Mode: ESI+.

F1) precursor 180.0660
56.9653 416, 79.0545 65 C6H7+
80.0497 61 C5H6N+, 84.0809 74
86.0966 56, 97.9915 183
106.0654 227 C7H8N+ (C2H2O3 lost), 108.0446 999 C6H6NO+ (C3H4O2 lost)
109.0481 74, 109.0763 55
111.9686 76, 116.0022 124
134.0605 450 C8H8NO+ (CH2O2 lost), 135.0638 48
136.0764 100 C8H10NO+ (CO2 lost), 152.0709 490 C8H10NO2+ (CO lost)
153.0742 48, 180.0661 117 C9H10NO3+ precursor
Best ion formula, uncertain: C9H10NO3+. Another ion of the same compound would help confirm this. Estimated probability 0.58. RT = 1.4 min

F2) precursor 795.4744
70.0655 999 C4H8N+, 72.0811 76 C4H10N+
84.0809 112 C5H10N+, 86.0966 110 C5H12N+
129.1027 642 C6H13N2O+, 157.1338 164 C8H17N2O+
169.1339 704 C9H17N2O+, 173.0926 170 C7H13N2O3+
184.1086 81 C8H14N3O2+, 185.1291 84 C9H17N2O2+
197.1293 356 C10H17N2O2+, 198.1245 86 C9H16N3O2+
209.0927 263 C10H13N2O3+, 225.1349 120 C10H17N4O2+
226.1189 483 C10H16N3O3+, 243.1455 435 C10H19N4O3+
311.1718 287, 439.2668 287
Likely formula C36H62N10O10 ([M+H]+, ion C36H63N10O10+). Class: Polypeptides. Estimated probability 0.84. RT = 1.7 min

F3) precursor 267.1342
70.0655 287 C4H8N+, 72.0811 367 C4H10N+
74.0604 626 C3H8NO+, 84.0810 326 C5H10N+
86.0966 352 C5H12N+, 110.0716 142
120.0812 546 C8H10N+, 122.0717 155
136.0624 516, 136.0762 151 C8H10NO+
137.0603 183 C8H9O2+, 166.0866 364 C9H12NO2+
167.0819 292 C8H11N2O2+, 209.1290 425 C11H17N2O2+ (C2H2O2 lost)
226.1555 154, 250.1440 261
251.1384 179, 267.1339 999 C13H19N2O4+ precursor
[M+H]+ of C13H18N2O4; probably H-Thr-Phe-OH, CC(O)C(N)C(=O)NC(Cc1ccccc1)C(=O)O or a near isomer. Class: Carboxylic acids and derivatives. Estimated probability 0.83. RT = 1.3 min.
Structure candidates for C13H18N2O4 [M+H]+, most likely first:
- H-Thr-Phe-OH, CC(O)C(N)C(=O)NC(Cc1ccccc1)C(=O)O, p=0.40
- other, p=0.60

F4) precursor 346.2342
74.0604 233 C3H8NO+, 86.0966 999 C5H12N+
87.0999 77, 132.1024 98 C6H14NO2+
142.1231 193 C8H16NO+, 187.1448 450 C9H19N2O2+
188.1483 46, 197.1293 50 C10H17N2O2+
215.1394 350 C10H19N2O3+, 216.1428 41
233.1499 308 C10H21N2O4+
Tentatively Thr-Leu-Ile, CCC(C)C(NC(=O)C(CC(C)C)NC(=O)C(N)C(C)O)C(=O)O or a related isomer (C16H31N3O5, [M+H]+). Class: Polypeptides. Estimated probability 0.52. RT = 2.3 min.
Structure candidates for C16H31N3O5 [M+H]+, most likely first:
- Thr-Ile-Ile, CCC(C)C(NC(=O)C(NC(=O)C(N)C(C)O)C(C)CC)C(=O)O, p=0.13
- Thr-Ile-Leu, CCC(C)C(NC(=O)C(N)C(C)O)C(=O)NC(CC(C)C)C(=O)O, p=0.07
- Thr-Leu-Ile, CCC(C)C(NC(=O)C(CC(C)C)NC(=O)C(N)C(C)O)C(=O)O, p=0.05
- other, p=0.75

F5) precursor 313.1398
70.0655 322 C4H8N+, 72.0811 282 C4H10N+
84.0810 228 C5H10N+, 86.0966 595 C5H12N+
114.0666 467, 164.1074 210 C10H14NO+
208.0975 477 C11H14NO3+, 209.0274 183
210.1131 357 C11H16NO3+, 235.1082 247 C12H15N2O3+ (C2H6O3 lost)
236.0921 999 C12H14NO4+ (C2H7NO2 lost), 237.0956 157
250.1077 352 C13H16NO4+ (CH5NO2 lost), 253.1186 436 C12H17N2O4+ (C2H4O2 lost)
260.0922 383 C14H14NO4+ (2 H2O + NH3 lost), 268.1297 151
278.1027 873 C14H16NO5+ (H2O + NH3 lost), 279.1061 160
Best ion formula, uncertain: C14H21N2O6+. Estimated probability 0.76. RT = 2.0 min

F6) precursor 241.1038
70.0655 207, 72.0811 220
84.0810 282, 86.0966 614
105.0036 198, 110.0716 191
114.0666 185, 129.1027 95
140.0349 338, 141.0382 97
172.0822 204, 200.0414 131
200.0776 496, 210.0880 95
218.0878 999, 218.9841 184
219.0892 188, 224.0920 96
By mass alone: 114.0666 C4H8N3O+, 110.0716 C5H8N3+. Often a marker: 110.0716 (histidine immonium); isomers are possible. Formula: undetermined. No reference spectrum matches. RT = 0.4 min

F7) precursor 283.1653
55.0548 43 C4H7+, 70.0655 65 C4H8N+
72.0812 42 C4H10N+, 83.0494 29 C5H7O+
83.0606 138 C4H7N2+, 84.0810 75 C5H10N+
86.0966 76 C5H12N+, 101.0600 67 C5H9O2+
110.0716 53, 114.0666 60
120.0813 38 C8H10N+, 129.1028 23 C6H13N2O+
130.0869 26 C6H12NO2+, 136.0764 28 C8H10NO+
183.1135 190 C9H15N2O2+, 184.1169 24
266.1017 22, 283.1656 999 C14H23N2O4+ precursor
Best ion formula, uncertain: C14H23N2O4+. Estimated probability 0.74. RT = 1.1 min

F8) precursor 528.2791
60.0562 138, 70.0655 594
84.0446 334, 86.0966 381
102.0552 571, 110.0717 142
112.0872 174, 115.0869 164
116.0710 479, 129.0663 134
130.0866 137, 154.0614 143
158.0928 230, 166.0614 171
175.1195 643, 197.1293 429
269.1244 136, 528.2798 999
By mass alone: 158.0928 C6H12N3O2+, 154.0614 C6H8N3O2+, 130.0866 C6H12NO2+, 129.0663 C5H9N2O2+, 116.0710 C5H10NO2+, 115.0869 C5H11N2O+, 112.0872 C5H10N3+, 110.0717 C5H8N3+, 102.0552 C4H8NO2+, 86.0966 C5H12N+, 84.0446 C4H6NO+, 70.0655 C4H8N+. Often a marker: 110.0717 (histidine immonium), 86.0966 (leucine or isoleucine immonium), 84.0446 (glutamate or glutamine fragment); isomers are possible. Formula: undetermined. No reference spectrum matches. RT = 1.3 min

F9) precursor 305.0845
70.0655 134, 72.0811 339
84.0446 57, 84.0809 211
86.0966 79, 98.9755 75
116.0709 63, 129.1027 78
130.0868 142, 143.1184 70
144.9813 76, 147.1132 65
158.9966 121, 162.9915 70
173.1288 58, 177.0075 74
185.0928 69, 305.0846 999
By mass alone: 130.0868 C6H12NO2+, 116.0709 C5H10NO2+, 86.0966 C5H12N+, 84.0809 C5H10N+, 84.0446 C4H6NO+, 72.0811 C4H10N+, 70.0655 C4H8N+. Often a marker: 86.0966 (leucine or isoleucine immonium), 84.0809 (lysine or pipecolate immonium), 84.0446 (glutamate or glutamine fragment); isomers are possible. Formula: undetermined. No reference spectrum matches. RT = 0.3 min

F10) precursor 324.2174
70.0655 180 C4H8N+, 72.0812 81 C4H10N+
84.0810 124 C5H10N+, 86.0967 286 C5H12N+
101.0600 53 C5H9O2+, 110.0716 232
114.0666 57, 116.0710 60 C5H10NO2+
120.0813 118 C8H10N+, 129.1027 58
130.0869 69 C6H12NO2+, 136.0764 142 C8H10NO+
248.1650 54 C15H22NO2+ (C3H8O2 lost), 280.1663 67
306.2069 301 C18H28NO3+ (H2O lost), 307.2104 59
319.6567 58, 324.2175 999 C18H30NO4+ precursor
Likely formula C18H29NO4 ([M+H]+, ion C18H30NO4+). Estimated probability 0.71. RT = 1.8 min

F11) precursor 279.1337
55.0548 148 C4H7+, 70.0655 516 C4H8N+
72.0811 592 C4H10N+, 84.0810 447 C5H10N+
86.0966 999 C5H12N+, 101.0600 203 C5H9O2+
110.0717 152, 116.0710 421 C5H10NO2+
120.0812 802 C8H10N+, 129.1027 146 C6H13N2O+
130.0869 206 C6H12NO2+, 136.0763 441 C8H10NO+
147.1134 141 C6H15N2O2+, 175.1194 138
177.1028 592 C10H13N2O+, 180.1025 401 C10H14NO2+ (C4H5NO2 lost)
201.1242 111, 279.1340 637 C14H19N2O4+ precursor
Likely formula C14H18N2O4 ([M+H]+, ion C14H19N2O4+). Class: Carboxylic acids and derivatives. Estimated probability 0.72. RT = 1.0 min

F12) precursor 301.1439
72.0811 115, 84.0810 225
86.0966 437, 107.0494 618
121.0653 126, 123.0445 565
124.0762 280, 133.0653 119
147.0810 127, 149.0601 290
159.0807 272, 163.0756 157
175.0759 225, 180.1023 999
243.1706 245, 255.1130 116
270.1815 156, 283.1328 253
Precursor loses H2O to 283.1328. By mass alone: 124.0762 C7H10NO+, 123.0445 C7H7O2+, 121.0653 C8H9O+, 107.0494 C7H7O+, 86.0966 C5H12N+, 84.0810 C5H10N+, 72.0811 C4H10N+. Often a marker: 86.0966 (leucine or isoleucine immonium), 84.0810 (lysine or pipecolate immonium); isomers are possible. Formula: undetermined. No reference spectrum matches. RT = 2.6 min

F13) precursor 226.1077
55.0548 51 C4H7+, 70.0655 60 C4H8N+
82.0653 75 C5H8N+, 84.0810 34 C5H10N+
84.9599 22, 86.0966 35 C5H12N+
87.0442 35 C4H7O2+, 101.0600 55 C5H9O2+
126.0554 180 C6H8NO2+, 127.0394 46 C6H7O3+ (C5H9NO lost)
136.0763 31 C8H10NO+ (C3H6O3 lost), 140.0712 59 C7H10NO2+ (C4H6O2 lost)
152.0708 27 C8H10NO2+ (C3H6O2 lost), 166.0866 37 C9H12NO2+ (C2H4O2 lost)
180.0660 93 C9H10NO3+ (C2H6O lost), 182.0818 42 C9H12NO3+ (C2H4O lost)
208.0974 84 C11H14NO3+ (H2O lost), 226.1077 999 C11H16NO4+ precursor
Likely formula C11H15NO4 ([M+H]+, ion C11H16NO4+). This scan alone may not settle the call. Estimated probability 0.76. RT = 0.9 min

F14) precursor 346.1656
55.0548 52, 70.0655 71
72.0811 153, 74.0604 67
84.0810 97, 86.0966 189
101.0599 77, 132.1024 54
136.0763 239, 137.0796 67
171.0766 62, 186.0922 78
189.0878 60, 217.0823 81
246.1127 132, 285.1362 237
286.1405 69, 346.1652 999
By mass alone: 171.0766 C7H11N2O3+, 136.0763 C8H10NO+, 132.1024 C6H14NO2+, 101.0599 C5H9O2+, 86.0966 C5H12N+, 84.0810 C5H10N+, 74.0604 C3H8NO+, 72.0811 C4H10N+, 70.0655 C4H8N+, 55.0548 C4H7+. Often a marker: 136.0763 (tyrosine immonium), 86.0966 (leucine or isoleucine immonium), 84.0810 (lysine or pipecolate immonium); isomers are possible. Formula: undetermined. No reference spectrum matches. RT = 1.1 min

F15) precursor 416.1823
70.0655 118 C4H8N+, 72.0811 215 C4H10N+
84.0810 61 C5H10N+, 86.0966 524 C5H12N+
87.0555 124 C3H7N2O+, 110.0716 73 C5H8N3+
120.0812 157 C8H10N+, 136.0764 350 C8H10NO+
159.1130 48 C7H15N2O2+, 160.0759 62 C10H10NO+
166.0867 85 C9H12NO2+, 178.0868 165 C10H12NO2+
185.1656 49, 187.1086 44 C8H15N2O3+
223.1082 999 C11H15N2O3+, 224.1117 129
251.1030 121 C12H15N2O4+, 255.0656 88 C15H11O4+
Tentatively Tyr-Ser-Phe, NC(Cc1ccc(O)cc1)C(=O)NC(CO)C(=O)NC(Cc1ccccc1)C(=O)O or a related isomer (C21H25N3O6, [M+H]+). Estimated probability 0.52. RT = 2.3 min.
Structure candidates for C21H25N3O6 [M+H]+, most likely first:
- Tyr-Ser-Phe, NC(Cc1ccc(O)cc1)C(=O)NC(CO)C(=O)NC(Cc1ccccc1)C(=O)O, p=0.23
- Ser-Tyr-Phe, NC(CO)C(=O)NC(Cc1ccc(O)cc1)C(=O)NC(Cc1ccccc1)C(=O)O, p=0.05
- other, p=0.72

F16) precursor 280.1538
70.0655 174 C4H8N+, 72.0811 407 C4H10N+
84.0810 280 C5H10N+, 86.0966 831 C5H12N+
87.0555 128, 101.0600 140 C5H9O2+
116.0710 132 C5H10NO2+, 120.0812 999 C8H10N+
128.1075 120 C7H14NO+, 129.1026 119
130.0868 153 C6H12NO2+, 147.1132 153
160.0795 129, 166.0866 616 C9H12NO2+
173.1290 115, 180.1024 271 C10H14NO2+
235.1082 111, 280.1540 592 C15H22NO4+ precursor
Best ion formula, uncertain: C15H22NO4+. Class: Carboxylic acids and derivatives. Estimated probability 0.60. RT = 1.2 min

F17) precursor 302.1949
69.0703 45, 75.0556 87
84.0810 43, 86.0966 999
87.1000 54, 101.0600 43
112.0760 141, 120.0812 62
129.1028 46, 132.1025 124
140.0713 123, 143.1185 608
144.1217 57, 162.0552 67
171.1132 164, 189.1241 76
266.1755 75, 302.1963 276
By mass alone: 143.1185 C7H15N2O+, 140.0713 C7H10NO2+, 132.1025 C6H14NO2+, 120.0812 C8H10N+, 112.0760 C6H10NO+, 86.0966 C5H12N+, 75.0556 C2H7N2O+. Often a marker: 86.0966 (leucine or isoleucine immonium); isomers are possible. Formula: undetermined. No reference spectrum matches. RT = 2.2 min

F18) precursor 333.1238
70.0655 27 C4H8N+, 72.0811 16
84.0810 10, 86.0966 51
110.0716 8, 120.0812 7 C8H10N+
156.0770 11, 157.1339 8
166.0866 9, 173.1287 16
194.0820 7 C10H12NO3+, 197.0719 10 C12H9N2O+
289.0972 19 C18H13N2O2+ (C2H4O lost), 303.0769 8 C18H11N2O3+ (C2H6 lost)
317.0924 171 C19H13N2O3+ (CH4 lost), 318.0970 47
333.1238 999 C20H17N2O3+ precursor
Likely formula C20H16N2O3 ([M+H]+, ion C20H17N2O3+). Estimated probability 0.83. RT = 2.4 min

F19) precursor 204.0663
86.0966 45, 118.0655 78 C8H8N+ (C3H2O3 lost)
120.0811 50 C8H10N+ (C3O3 lost), 126.0554 57
132.0813 46 C9H10N+ (C2O3 lost), 144.0813 124
146.0605 760 C9H8NO+ (C2H2O2 lost), 159.0918 81
170.0604 44, 176.0711 189 C10H10NO2+ (CO lost)
178.0503 132 C9H8NO3+ (C2H2 lost), 188.0713 999
189.0746 51, 204.0661 112 C11H10NO3+ precursor
Best ion formula, uncertain: C11H10NO3+. The call may need more than this one scan. Estimated probability 0.82. RT = 1.3 min.
Structure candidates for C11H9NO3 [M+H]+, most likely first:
- Indole-3-pyrubate, O=C(O)C(=O)Cc1c[nH]c2ccccc12, p=0.15
- 1H-indol-3-ylmethyl 2-oxoacetate, O=CC(=O)OCc1c[nH]c2ccccc12, p=0.08
- other, p=0.77

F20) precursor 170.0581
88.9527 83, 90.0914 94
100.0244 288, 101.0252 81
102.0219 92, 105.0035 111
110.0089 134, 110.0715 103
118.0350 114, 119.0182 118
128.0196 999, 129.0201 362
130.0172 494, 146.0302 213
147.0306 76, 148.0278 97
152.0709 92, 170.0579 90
By mass alone: 110.0715 C5H8N3+, 90.0914 C4H12NO+. Formula: undetermined. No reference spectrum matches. RT = 0.3 min

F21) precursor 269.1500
70.0655 169 C4H8N+, 72.0811 94 C4H10N+
84.0810 145 C5H10N+, 86.0966 154 C5H12N+
87.0443 56 C4H7O2+, 97.0762 66 C5H9N2+
110.0716 141, 114.0666 67
116.0711 61 C5H10NO2+, 140.0712 84 C7H10NO2+
148.1126 61 C10H14N+, 156.0769 70
169.0974 111 C8H13N2O2+, 183.1135 73 C9H15N2O2+ (C4H6O2 lost)
206.1183 70 C12H16NO2+ (CH5NO2 lost), 211.1448 69 C11H19N2O2+ (C2H2O2 lost)
224.1284 66 C12H18NO3+ (CH3NO lost), 269.1498 999 C13H21N2O4+ precursor
Best ion formula, uncertain: C13H21N2O4+. Estimated probability 0.53. RT = 0.8 min

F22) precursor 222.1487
84.0446 121 C4H6NO+, 84.0810 214 C5H10N+
86.0966 421 C5H12N+, 101.0600 219 C5H9O2+
108.0446 179 C6H6NO+, 113.9641 277
120.0812 939 C8H10N+, 122.0968 546 C8H12N+
126.0554 116 C6H8NO2+ (C7H12 lost), 136.0764 181 C8H10NO+ (C5H10O lost)
137.0464 190, 141.9591 310
155.9750 193, 159.9694 368
166.0866 426 C9H12NO2+ (C4H8 lost), 177.1027 182
200.9733 175, 222.1492 999 C13H20NO2+ precursor
Best ion formula, uncertain: C13H20NO2+. Estimated probability 0.80. RT = 1.3 min

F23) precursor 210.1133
55.0548 187 C4H7+, 70.0655 157 C4H8N+
72.0811 325 C4H10N+, 84.0810 190 C5H10N+
86.0966 178 C5H12N+, 87.0442 366 C4H7O2+
101.0599 306 C5H9O2+, 110.0604 581 C6H8NO+
120.0812 315 C8H10N+ (C3H6O3 lost), 124.0761 272 C7H10NO+ (C4H6O2 lost)
126.0555 169 C6H8NO2+ (C5H8O lost), 164.0709 103 C9H10NO2+ (C2H6O lost)
164.1075 99 C10H14NO+ (CH2O2 lost), 166.0503 92 C8H8NO3+ (C3H8 lost)
175.1194 118, 193.0981 107
194.0934 123 C11H14O3+•, 210.1132 999 C11H16NO3+ precursor
Likely formula C11H15NO3 ([M+H]+, ion C11H16NO3+). Estimated probability 0.84. RT = 0.6 min.
Structure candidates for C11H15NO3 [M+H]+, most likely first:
- p-Lactophenetide, CCOc1ccc(NC(=O)C(C)O)cc1, p=0.22
- other, p=0.78

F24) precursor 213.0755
58.0656 85 C3H8N+, 70.0655 349 C4H8N+
72.0811 725 C4H10N+, 73.0287 165 C3H5O2+
84.0809 352 C5H10N+, 84.9598 178
85.0285 131 C4H5O2+, 102.0915 171 C5H12NO+
110.0715 358 C5H8N3+, 114.0665 119 C4H8N3O+ (C2H6KNO lost)
123.0920 999, 143.0193 149
153.1025 85, 156.0769 100 C6H10N3O2+ (H4KN lost)
161.0297 89, 173.0423 145
187.0569 93, 198.0618 104
Best ion formula, uncertain: C6H14KN4O2+. Another ion of the same compound would help confirm this. Estimated probability 0.65. RT = 0.3 min

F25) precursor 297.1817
69.0703 18 C5H9+, 70.0655 51 C4H8N+
72.0811 56 C4H10N+, 80.0497 18 C5H6N+
84.0810 83 C5H10N+, 86.0966 99 C5H12N+
110.0716 40, 114.0665 23
120.0812 72 C8H10N+, 129.1026 25 C6H13N2O+
130.0868 37 C6H12NO2+, 136.0763 27 C8H10NO+
180.1024 138 C10H14NO2+, 181.1058 17
197.1294 19 C10H17N2O2+, 232.9291 16
279.1705 24 C15H23N2O3+ (H2O lost), 297.1813 999 C15H25N2O4+ precursor
Best ion formula, uncertain: C15H25N2O4+. Estimated probability 0.54. RT = 2.0 min

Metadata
Organism: Mus musculus
MS platform: Q-Exactive
Run details: material: feces
Study: assorted dataset
Repository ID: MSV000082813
